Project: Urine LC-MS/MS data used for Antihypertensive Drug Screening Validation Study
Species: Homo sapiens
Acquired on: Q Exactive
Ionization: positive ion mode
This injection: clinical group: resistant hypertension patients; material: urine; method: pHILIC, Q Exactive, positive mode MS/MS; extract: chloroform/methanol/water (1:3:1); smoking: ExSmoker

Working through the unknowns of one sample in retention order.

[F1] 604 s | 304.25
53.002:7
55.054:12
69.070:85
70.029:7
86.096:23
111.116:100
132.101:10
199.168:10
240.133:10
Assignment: By mass alone: 111.116 C8H15+, 86.096 C5H12N+, 70.029 C3H4NO+, 69.070 C5H9+, 55.054 C4H7+.

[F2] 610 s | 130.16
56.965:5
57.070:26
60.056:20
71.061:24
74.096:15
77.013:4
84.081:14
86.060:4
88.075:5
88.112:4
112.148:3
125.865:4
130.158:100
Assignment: By mass alone: 88.112 C5H14N+, 74.096 C4H12N+, 57.070 C4H9+.

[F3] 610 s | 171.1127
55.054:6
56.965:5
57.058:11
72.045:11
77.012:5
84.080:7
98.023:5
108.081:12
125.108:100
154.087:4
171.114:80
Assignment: By mass alone: 108.081 C7H10N+, 98.023 C4H4NO2+, 84.080 C5H10N+, 72.045 C3H6NO+, 55.054 C4H7+.

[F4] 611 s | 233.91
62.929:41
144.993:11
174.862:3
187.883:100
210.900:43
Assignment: Likely inorganic or metal-containing ion. Confidence 0.80.

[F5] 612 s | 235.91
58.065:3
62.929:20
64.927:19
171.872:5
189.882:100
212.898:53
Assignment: Likely inorganic or metal-containing ion. Confidence 0.80.

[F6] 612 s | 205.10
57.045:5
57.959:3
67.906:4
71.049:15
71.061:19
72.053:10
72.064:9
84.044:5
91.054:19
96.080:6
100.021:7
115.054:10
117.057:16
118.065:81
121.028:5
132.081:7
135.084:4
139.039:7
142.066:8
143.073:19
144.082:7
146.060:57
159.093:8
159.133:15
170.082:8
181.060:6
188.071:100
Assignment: By mass alone: 115.054 C9H7+, 91.054 C7H7+, 71.061 C3H7N2+, 71.049 C4H7O+.

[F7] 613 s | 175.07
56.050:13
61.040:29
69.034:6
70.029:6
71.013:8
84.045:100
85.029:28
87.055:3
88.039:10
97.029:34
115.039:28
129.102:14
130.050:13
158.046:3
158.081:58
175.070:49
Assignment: By mass alone: 130.050 C5H8NO3+, 115.039 C5H7O3+, 97.029 C5H5O2+, 88.039 C3H6NO2+, 85.029 C4H5O2+, 84.045 C4H6NO+, 71.013 C3H3O2+, 70.029 C3H4NO+, 69.034 C4H5O+, 56.050 C3H6N+.

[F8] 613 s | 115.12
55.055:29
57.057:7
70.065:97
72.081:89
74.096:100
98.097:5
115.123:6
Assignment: Not annotated.
